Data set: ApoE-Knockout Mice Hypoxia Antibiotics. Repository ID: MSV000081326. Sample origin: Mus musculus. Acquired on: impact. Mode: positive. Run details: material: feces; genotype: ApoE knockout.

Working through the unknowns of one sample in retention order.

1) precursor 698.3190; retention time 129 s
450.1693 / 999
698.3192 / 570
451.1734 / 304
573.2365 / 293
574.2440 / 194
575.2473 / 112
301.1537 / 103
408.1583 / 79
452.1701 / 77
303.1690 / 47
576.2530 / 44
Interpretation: C35H48N5O8S+; most likely C35H47N5O8S as [M+H]+. No structure assigned. Confidence 0.74.
Structure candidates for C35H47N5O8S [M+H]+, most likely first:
- C=CC1=C(C)C(Cc2[nH]c(Cc3[nH]c(CC4NC(=O)C(CC)=C4C)c(C)c3CCC(=O)O)c(CCC(=O)NCCS(=O)(=O)O)c2C)NC1=O (in silico): 0.15
- other: 0.85
Assigned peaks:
- 452.1701 C25H26NO7+
- 573.2365 C28H37N4O7S+
- 574.2440 C33H36NO8+
- 698.3192 C35H48N5O8S+ (precursor)

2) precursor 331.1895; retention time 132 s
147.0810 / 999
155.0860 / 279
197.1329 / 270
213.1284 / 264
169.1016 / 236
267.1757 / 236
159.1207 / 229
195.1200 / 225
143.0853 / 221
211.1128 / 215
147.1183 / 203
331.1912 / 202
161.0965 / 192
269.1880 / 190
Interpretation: C20H27O4+; most likely C20H26O4 as [M+H]+. No structure assigned. Confidence 0.75.
Assigned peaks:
- 143.0853 C11H11+
- 147.0810 C10H11O+
- 155.0860 C12H11+
- 161.0965 C11H13O+
- 169.1016 C13H13+
- 197.1329 C15H17+
- 211.1128 C15H15O+
- 213.1284 C15H17O+
- 267.1757 C19H23O+ (loss of CH2O2 + H2O)
- 331.1912 C20H27O4+ (precursor)

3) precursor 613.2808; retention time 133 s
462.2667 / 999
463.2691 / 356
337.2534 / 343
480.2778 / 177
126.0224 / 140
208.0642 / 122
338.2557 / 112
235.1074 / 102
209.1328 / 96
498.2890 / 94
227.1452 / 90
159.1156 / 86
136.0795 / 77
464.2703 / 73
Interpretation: Tentatively 3-Sulfocholyltaurine, CC(CCC(=O)NCCS(=O)(=O)O)C1CCC2C3C(O)CC4CC(OS(=O)(=O)O)CCC4(C)C3CC(O)C12C or a related isomer (C26H45NO10S2, [M+NH4]+). Class: Steroids and steroid derivatives. Confidence 0.52.
Structure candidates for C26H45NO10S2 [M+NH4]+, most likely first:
- 3-Sulfocholyltaurine, CC(CCC(=O)NCCS(=O)(=O)O)C1CCC2C3C(O)CC4CC(OS(=O)(=O)O)CCC4(C)C3CC(O)C12C: 0.27
- CC(CCC(=O)NCCS(=O)(=O)O)C1CCC2C3C(OS(=O)(=O)O)CC4CC(O)CCC4(C)C3CC(O)C12C: 0.14
- CC(CCC(=O)NCCS(=O)(=O)O)C1CCC2C3C(O)CC4CC(O)CCC4(C)C3CC(OS(=O)(=O)O)C12C (in silico): 0.03
- other: 0.56
Assigned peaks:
- 126.0224 C2H8NO3S+
- 136.0795 C5H14NOS+
- 208.0642 C7H14NO4S+
- 235.1074 C12H15N2O3+

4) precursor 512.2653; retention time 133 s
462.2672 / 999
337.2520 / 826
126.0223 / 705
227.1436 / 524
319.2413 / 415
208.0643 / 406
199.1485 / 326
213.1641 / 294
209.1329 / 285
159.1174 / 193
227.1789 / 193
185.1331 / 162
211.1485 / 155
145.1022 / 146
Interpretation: Tentative composition C26H42NO7S+. Confidence 0.59.
Assigned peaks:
- 126.0223 C2H8NO3S+
- 145.1022 C11H13+
- 159.1174 C12H15+
- 185.1331 C14H17+
- 199.1485 C15H19+
- 208.0643 C7H14NO4S+
- 209.1329 C16H17+
- 211.1485 C16H19+
- 213.1641 C16H21+
- 227.1436 C16H19O+
- 227.1789 C17H23+
- 319.2413 C24H31+
- 337.2520 C24H33O+

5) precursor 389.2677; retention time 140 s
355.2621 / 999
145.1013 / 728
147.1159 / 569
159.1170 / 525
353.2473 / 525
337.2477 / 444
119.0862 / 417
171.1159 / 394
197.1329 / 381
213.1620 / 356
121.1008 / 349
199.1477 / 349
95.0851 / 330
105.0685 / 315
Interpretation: Composition C24H37O4+; not identified further. Class: Steroids and steroid derivatives. Confidence 1.00.
Structure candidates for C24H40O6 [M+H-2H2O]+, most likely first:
- CC(CCC(=O)OO)C1CCC2C3C(O)CC4CC(O)CCC4(C)C3CC(O)C12C: 0.14
- 1beta-Hydroxycholic acid, CC(CCC(=O)O)C1CCC2C3C(O)CC4CC(O)CC(O)C4(C)C3CC(O)C12C: 0.04
- other: 0.82
Assigned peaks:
- 95.0851 C7H11+
- 119.0862 C9H11+
- 121.1008 C9H13+
- 145.1013 C11H13+
- 159.1170 C12H15+
- 197.1329 C15H17+
- 199.1477 C15H19+
- 353.2473 C24H33O2+ (loss of 2 H2O)

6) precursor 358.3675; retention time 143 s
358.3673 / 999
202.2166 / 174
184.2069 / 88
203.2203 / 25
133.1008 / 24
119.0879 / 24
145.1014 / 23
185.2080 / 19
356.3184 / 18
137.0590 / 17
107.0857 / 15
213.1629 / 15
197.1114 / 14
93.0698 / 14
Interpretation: Tentative composition C22H48NO2+. Confidence 0.77.
Assigned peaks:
- 93.0698 C7H9+
- 107.0857 C8H11+
- 184.2069 C12H26N+
- 202.2166 C12H28NO+
- 358.3673 C22H48NO2+ (precursor)

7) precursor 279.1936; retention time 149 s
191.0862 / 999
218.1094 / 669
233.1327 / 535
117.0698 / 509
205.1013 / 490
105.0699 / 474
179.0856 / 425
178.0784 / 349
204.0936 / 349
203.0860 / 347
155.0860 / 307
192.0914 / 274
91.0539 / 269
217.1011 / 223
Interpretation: By mass alone: 117.0698 C9H9+, 105.0699 C8H9+, 91.0539 C7H7+. Possible markers: 91.0539 (benzyl or tropylium).

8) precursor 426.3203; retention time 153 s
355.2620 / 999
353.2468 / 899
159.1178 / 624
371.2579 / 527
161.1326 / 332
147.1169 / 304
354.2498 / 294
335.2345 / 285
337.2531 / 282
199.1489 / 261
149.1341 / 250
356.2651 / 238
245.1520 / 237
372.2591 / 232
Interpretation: C24H44NO5+; most likely C24H40O5 as [M+NH4]+. No structure assigned. Class: Steroids and steroid derivatives. A better scan would help confirm this. Confidence 0.83.
Structure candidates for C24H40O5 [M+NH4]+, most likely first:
- Muricholic acid, CC(CCC(=O)O)C1CCC2C3C(O)C(O)C4CC(O)CCC4(C)C3CCC12C: 0.30
- avicholic acid, CC(CCC(=O)O)C1C(O)CC2C3C(O)CC4CC(O)CCC4(C)C3CCC21C: 0.05
- CC(CCC(=O)O)C1CCC2C3C(O)CC4CC(O)CCC4(C)C3C(O)CC12C: 0.05
- 1beta,3alpha,7alpha-Trihydroxy-5beta-cholan-24-oic Acid, CC(CCC(=O)O)C1CCC2C3C(O)CC4CC(O)CC(O)C4(C)C3CCC12C: 0.04
- cholic acid, CC(CCC(=O)O)C1CCC2C3C(O)CC4CC(O)CCC4(C)C3CC(O)C12C: 0.04
- other: 0.52
Assigned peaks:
- 147.1169 C11H15+
- 159.1178 C12H15+
- 161.1326 C12H17+
- 199.1489 C15H19+
- 337.2531 C24H33O+ (loss of H11NO4)
- 355.2620 C24H35O2+ (loss of H9NO3)
